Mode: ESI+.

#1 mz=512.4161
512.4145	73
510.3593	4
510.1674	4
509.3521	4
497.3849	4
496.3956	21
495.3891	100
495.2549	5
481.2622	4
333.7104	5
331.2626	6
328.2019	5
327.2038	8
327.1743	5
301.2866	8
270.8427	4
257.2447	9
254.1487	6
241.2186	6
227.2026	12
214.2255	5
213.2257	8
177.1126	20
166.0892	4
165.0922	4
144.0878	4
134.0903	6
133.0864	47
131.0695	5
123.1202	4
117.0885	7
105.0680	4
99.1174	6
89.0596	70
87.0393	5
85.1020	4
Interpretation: Likely formula C26H54O8 ([M+NH4]+, ion C26H58NO8+). This scan alone may not settle the call. Elutes at 6.6 min.
Ranked candidates for C26H54O8 [M+NH4]+: Dodecylheptaglycol, CCCCCCCCCCCCOCCOCCOCCOCCOCCOCCOCCO: 0.24; not listed: 0.76
Fragment ions: 85.1020: C6H13+; 89.0596: C4H9O2+; 99.1174: C7H15+; 131.0695: C6H11O3+; 495.3891: C26H55O8+ loss of NH3; 512.4145: C26H58NO8+ precursor

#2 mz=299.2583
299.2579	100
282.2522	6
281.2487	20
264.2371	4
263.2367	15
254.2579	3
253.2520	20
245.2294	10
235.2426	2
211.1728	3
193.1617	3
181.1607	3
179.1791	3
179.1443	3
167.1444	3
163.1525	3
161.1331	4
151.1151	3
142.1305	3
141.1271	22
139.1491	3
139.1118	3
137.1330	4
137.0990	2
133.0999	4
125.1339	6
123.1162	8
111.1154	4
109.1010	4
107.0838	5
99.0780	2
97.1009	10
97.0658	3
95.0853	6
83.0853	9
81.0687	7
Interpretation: Likely formula C18H34O3 ([M+H]+, ion C18H35O3+). Likely class: Fatty Acyls. Elutes at 6.7 min.
Ranked candidates for C18H34O3 [M+H]+: 10-Oxooctadecanoic acid, CCCCCCCCC(=O)CCCCCCCCC(=O)O: 0.26; FA 18:1+1O, CCCCCCCCC1OC1CCCCCCCC(=O)O: 0.05; not listed: 0.69
Fragment ions: 81.0687: C6H9+; 83.0853: C6H11+; 95.0853: C7H11+; 97.1009: C7H13+; 109.1010: C8H13+; 123.1162: C9H15+; 137.1330: C10H17+; 139.1118: C9H15O+; 141.1271: C9H17O+; 161.1331: C12H17+; 179.1791: C13H23+; 235.2426: C17H31+ loss of CH2O2 + H2O; 253.2520: C17H33O+ loss of CH2O2; 263.2367: C18H31O+ loss of 2 H2O; 281.2487: C18H33O2+ loss of H2O; 299.2579: C18H35O3+ precursor

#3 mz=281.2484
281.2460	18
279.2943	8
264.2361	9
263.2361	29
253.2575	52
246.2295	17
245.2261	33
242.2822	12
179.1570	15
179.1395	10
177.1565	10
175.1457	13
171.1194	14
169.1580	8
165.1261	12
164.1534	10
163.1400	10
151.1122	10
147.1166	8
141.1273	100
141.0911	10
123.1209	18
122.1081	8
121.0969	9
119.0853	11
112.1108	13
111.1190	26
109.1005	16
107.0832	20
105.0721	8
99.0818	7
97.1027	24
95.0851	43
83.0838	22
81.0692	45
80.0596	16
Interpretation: Ion formula C18H33O2+; adduct and structure open. This scan alone may not settle the call. Elutes at 6.7 min.
Fragment ions: 81.0692: C6H9+; 95.0851: C7H11+; 109.1005: C8H13+; 119.0853: C9H11+; 141.0911: C8H13O2+; 141.1273: C9H17O+; 147.1166: C11H15+; 151.1122: C10H15O+; 165.1261: C11H17O+; 169.1580: C11H21O+; 245.2261: C18H29+ loss of 2 H2O; 263.2361: C18H31O+ loss of H2O; 281.2460: C18H33O2+ precursor

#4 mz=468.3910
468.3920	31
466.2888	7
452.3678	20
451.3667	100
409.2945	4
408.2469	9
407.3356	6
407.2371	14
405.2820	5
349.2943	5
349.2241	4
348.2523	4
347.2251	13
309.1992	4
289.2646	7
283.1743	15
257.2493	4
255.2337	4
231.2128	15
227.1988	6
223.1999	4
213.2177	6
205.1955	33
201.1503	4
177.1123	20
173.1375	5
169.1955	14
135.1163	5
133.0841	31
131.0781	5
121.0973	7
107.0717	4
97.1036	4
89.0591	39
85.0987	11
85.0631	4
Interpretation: Tentative composition C24H54NO7+. This scan alone may not settle the call. Elutes at 6.7 min.

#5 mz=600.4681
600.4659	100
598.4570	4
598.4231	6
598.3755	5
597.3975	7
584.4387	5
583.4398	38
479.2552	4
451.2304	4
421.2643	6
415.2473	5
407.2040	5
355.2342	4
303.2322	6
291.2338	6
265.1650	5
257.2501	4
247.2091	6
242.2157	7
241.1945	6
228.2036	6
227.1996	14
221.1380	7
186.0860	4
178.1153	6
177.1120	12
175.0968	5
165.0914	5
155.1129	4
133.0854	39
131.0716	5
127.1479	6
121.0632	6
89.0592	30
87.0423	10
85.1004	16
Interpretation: Likely Polidocanol, CCCCCCCCCCCCOCCOCCOCCOCCOCCOCCOCCOCCOCCO or a close isomer (C30H62O10, [M+NH4]+). Likely class: Organooxygen compounds. Elutes at 6.6 min.
Ranked candidates for C30H62O10 [M+NH4]+: Polidocanol, CCCCCCCCCCCCOCCOCCOCCOCCOCCOCCOCCOCCOCCO: 0.78; not listed: 0.22
Fragment ions: 85.1004: C6H13+; 89.0592: C4H9O2+; 127.1479: C9H19+; 165.0914: C10H13O2+; 175.0968: C8H15O4+; 221.1380: C10H21O5+; 227.1996: C14H27O2+; 241.1945: C18H25+; 265.1650: C12H25O6+; 303.2322: C20H31O2+; 355.2342: C16H35O8+; 583.4398: C30H63O10+ loss of NH3; 584.4387: C29H62NO10+ loss of CH4; 600.4659: C30H66NO10+ precursor

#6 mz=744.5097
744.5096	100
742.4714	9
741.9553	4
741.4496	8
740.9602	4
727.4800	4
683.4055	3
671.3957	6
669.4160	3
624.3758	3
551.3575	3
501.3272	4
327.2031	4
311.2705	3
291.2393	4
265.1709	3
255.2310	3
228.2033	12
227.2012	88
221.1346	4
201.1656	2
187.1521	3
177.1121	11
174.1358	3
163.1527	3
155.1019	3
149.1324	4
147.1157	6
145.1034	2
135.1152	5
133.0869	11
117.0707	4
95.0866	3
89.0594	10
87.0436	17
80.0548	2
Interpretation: Tentative composition C36H74NO14+. Elutes at 6.7 min.
Ranked candidates for C36H70O14 [M+NH4]+: CCCCCCCCCCCC(=O)OCCOCCOCCOCCOCCOCCOCCOCCOCCOCCOCCOC(C)=O: 0.13; CCCCCCCCCCCC(=O)OCCOCCOCCOCCOCCOCCOCCOCCOCCOCCOCCC(=O)OC: 0.07; not listed: 0.80
Fragment ions: 87.0436: C4H7O2+; 89.0594: C4H9O2+; 117.0707: C9H9+; 147.1157: C11H15+; 149.1324: C11H17+; 227.2012: C14H27O2+; 501.3272: C23H49O11+; 727.4800: C36H71O14+ loss of NH3; 744.5096: C36H74NO14+ precursor

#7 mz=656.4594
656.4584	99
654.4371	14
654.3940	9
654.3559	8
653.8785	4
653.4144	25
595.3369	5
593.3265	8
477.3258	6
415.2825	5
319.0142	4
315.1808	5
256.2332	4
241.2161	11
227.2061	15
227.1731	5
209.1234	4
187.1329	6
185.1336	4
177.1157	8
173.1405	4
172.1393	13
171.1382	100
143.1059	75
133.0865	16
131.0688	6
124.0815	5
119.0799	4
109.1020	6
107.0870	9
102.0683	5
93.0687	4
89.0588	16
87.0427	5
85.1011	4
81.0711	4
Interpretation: [M+NH4]+ of C32H62O12; a weak lead is CCCCCCCC(=O)OCCOCCOCCOCCOCCOCCOCCOCCOCCOC(=O)CCCCC or something close to it. Likely class: Fatty Acyls. Elutes at 6.6 min.
Ranked candidates for C32H62O12 [M+NH4]+: CCCCCCCC(=O)OCCOCCOCCOCCOCCOCCOCCOCCOCCOC(=O)CCCCC: 0.41; CCCCCC(=O)OCCOCCOCCOCCOCCOCCOCCOCCOCCOC(=O)C(CC)CCCC: 0.17; CCCCCCCCCCCC(=O)OCCOCCOCCOCCOCCOCCOCCOCCOCCOC(C)=O: 0.04; not listed: 0.38
Fragment ions: 89.0588: C4H9O2+; 109.1020: C8H13+; 143.1059: C8H15O2+; 171.1382: C10H19O2+; 187.1329: C10H19O3+; 241.2161: C15H29O2+; 315.1808: C16H27O6+; 656.4584: C32H66NO12+ precursor

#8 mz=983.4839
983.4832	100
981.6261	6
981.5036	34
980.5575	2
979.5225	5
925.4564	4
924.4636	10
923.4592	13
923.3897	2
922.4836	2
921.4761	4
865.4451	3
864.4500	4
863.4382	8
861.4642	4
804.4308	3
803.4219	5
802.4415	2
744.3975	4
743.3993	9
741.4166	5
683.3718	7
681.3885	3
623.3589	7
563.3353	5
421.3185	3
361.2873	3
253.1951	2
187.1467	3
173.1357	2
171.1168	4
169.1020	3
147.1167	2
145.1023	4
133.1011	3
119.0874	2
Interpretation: Tentative composition C47H76NaO20+. This scan alone may not settle the call. Elutes at 6.7 min.
Fragment ions: 147.1167: C11H15+; 171.1168: C13H15+; 187.1467: C14H19+; 253.1951: C19H25+; 681.3885: C29H61O17+; 741.4166: C40H62NaO11+; 865.4451: C41H69O19+; 921.4761: C46H74NaO17+ loss of CH2O3; 923.4592: C45H72NaO18+ loss of C2H4O2; 983.4832: C47H76NaO20+ precursor

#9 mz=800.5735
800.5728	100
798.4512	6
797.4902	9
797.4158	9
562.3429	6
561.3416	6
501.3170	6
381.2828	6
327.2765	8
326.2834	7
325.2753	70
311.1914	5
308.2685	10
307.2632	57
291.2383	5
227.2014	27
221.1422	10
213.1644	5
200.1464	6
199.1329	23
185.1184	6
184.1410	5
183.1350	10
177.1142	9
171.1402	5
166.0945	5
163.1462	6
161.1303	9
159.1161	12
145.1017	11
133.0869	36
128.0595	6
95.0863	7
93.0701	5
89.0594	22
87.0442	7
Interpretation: Tentative composition C48H79O9+. What was isolated is the M+1 isotope of that ion. Elutes at 6.7 min.

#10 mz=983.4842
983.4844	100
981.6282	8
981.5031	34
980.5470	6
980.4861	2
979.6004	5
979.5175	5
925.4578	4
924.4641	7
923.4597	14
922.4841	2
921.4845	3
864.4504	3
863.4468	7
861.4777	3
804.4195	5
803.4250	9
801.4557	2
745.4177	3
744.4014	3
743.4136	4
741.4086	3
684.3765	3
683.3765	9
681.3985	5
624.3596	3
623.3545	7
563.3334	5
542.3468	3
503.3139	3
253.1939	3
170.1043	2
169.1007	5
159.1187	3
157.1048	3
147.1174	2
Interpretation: Tentative composition C47H76NaO20+. This scan alone may not settle the call. Elutes at 6.7 min.

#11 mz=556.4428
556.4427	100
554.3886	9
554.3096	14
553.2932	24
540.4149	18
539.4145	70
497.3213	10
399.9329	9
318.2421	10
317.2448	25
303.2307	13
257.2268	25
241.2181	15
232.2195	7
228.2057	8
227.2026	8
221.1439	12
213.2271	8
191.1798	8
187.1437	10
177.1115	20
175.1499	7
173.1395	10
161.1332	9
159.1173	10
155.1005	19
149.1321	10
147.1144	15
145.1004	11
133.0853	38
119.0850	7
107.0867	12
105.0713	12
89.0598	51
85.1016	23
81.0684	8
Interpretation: Likely formula C28H58O9 ([M+NH4]+, ion C28H62NO9+). Elutes at 6.6 min.
Ranked candidates for C28H58O9 [M+NH4]+: Octaethylene glycol monododecyl ether, CCCCCCCCCCCCOCCOCCOCCOCCOCCOCCOCCOCCO: 0.50; not listed: 0.50
Fragment ions: 85.1016: C6H13+; 89.0598: C4H9O2+; 119.0850: C9H11+; 145.1004: C11H13+; 149.1321: C11H17+; 159.1173: C12H15+; 191.1798: C14H23+; 232.2195: C17H28+•; 257.2268: C19H29+; 303.2307: C20H31O2+; 539.4145: C28H59O9+ loss of NH3; 556.4427: C28H62NO9+ precursor

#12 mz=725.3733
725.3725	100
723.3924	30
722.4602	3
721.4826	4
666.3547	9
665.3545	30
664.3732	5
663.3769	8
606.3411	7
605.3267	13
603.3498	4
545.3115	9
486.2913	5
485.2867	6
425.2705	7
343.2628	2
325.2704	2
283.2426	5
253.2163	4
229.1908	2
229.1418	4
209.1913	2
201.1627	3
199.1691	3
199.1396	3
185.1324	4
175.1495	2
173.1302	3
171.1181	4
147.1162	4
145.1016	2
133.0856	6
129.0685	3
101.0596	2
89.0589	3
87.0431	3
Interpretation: Tentative composition C35H58NaO14+. This scan alone may not settle the call. Elutes at 6.6 min.
Fragment ions: 87.0431: C4H7O2+; 89.0589: C4H9O2+; 101.0596: C5H9O2+; 145.1016: C11H13+; 147.1162: C11H15+; 185.1324: C14H17+; 199.1691: C12H23O2+; 201.1627: C15H21+; 253.2163: C16H29O2+; 283.2426: C21H31+; 325.2704: C18H38NaO3+; 343.2628: C23H35O2+; 485.2867: C27H42NaO6+; 486.2913: C27H43NaO6+•; 605.3267: C31H50NaO10+; 606.3411: C33H50O10+•; 665.3545: C35H53O12+ loss of H5NaO2; 666.3547: C33H55NaO12+•; 725.3725: C35H58NaO14+ precursor

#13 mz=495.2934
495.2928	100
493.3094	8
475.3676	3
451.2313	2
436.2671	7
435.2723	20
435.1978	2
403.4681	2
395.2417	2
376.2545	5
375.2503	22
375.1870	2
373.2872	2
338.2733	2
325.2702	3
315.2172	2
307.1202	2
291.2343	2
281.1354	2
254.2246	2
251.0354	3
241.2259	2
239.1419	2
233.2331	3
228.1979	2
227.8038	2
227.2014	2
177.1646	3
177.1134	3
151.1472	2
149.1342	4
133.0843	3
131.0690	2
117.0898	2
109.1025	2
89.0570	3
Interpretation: Tentative composition C25H44NaO8+. This scan alone may not settle the call. Elutes at 6.7 min.
Fragment ions: 117.0898: C6H13O2+; 131.0690: C6H11O3+; 151.1472: C11H19+; 227.2014: C14H27O2+; 239.1419: C17H19O+; 281.1354: C13H22NaO5+; 315.2172: C17H31O5+; 325.2702: C18H38NaO3+; 451.2313: C22H36NaO8+ loss of C3H8; 495.2928: C25H44NaO8+ precursor

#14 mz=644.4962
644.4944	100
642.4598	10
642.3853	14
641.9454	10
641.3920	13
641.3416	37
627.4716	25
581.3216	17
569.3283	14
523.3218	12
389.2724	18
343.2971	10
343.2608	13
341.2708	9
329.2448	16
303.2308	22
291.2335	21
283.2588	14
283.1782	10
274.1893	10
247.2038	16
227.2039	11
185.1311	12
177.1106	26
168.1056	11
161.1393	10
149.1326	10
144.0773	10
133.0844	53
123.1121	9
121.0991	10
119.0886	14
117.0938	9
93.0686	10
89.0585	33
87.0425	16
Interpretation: Tentative composition C32H70NO11+. Elutes at 6.6 min.

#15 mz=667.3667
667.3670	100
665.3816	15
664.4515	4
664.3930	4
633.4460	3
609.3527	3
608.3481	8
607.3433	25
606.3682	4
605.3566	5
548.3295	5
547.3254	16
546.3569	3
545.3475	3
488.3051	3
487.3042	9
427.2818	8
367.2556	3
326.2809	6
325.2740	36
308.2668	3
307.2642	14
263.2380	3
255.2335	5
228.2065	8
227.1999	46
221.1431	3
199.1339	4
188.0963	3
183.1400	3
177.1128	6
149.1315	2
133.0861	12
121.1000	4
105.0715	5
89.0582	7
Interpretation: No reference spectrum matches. No formula scored well. Precursor loses C2H4O2 to 607.3433, C6H12O6 to 487.3042. Low-mass fragments fit 149.1315 C11H17+. Elutes at 6.7 min.

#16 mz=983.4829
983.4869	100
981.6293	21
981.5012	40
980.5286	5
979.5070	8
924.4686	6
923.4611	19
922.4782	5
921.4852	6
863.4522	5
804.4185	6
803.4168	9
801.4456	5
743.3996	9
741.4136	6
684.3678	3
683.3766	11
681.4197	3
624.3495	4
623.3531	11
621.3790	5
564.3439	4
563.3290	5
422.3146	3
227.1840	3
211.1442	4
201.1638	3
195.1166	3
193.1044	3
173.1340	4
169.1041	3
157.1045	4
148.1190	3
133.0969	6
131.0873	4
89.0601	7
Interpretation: Tentative composition C47H76NaO20+. This scan alone may not settle the call. Elutes at 6.6 min.
Fragment ions: 89.0601: C4H9O2+; 195.1166: C15H15+; 201.1638: C15H21+; 563.3290: C24H51O14+; 621.3790: C29H58NaO12+; 623.3531: C35H52NaO8+; 803.4168: C41H64NaO14+; 921.4852: C46H74NaO17+ loss of CH2O3; 983.4869: C47H76NaO20+ precursor

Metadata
Source: Homo sapiens
Acquired on: maXis
Preparation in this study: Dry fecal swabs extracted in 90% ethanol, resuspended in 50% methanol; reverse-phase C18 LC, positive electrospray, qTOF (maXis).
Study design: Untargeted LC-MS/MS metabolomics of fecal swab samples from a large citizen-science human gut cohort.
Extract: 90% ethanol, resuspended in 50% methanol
Material: feces
Study: AmericanGut3K dataset
Accession: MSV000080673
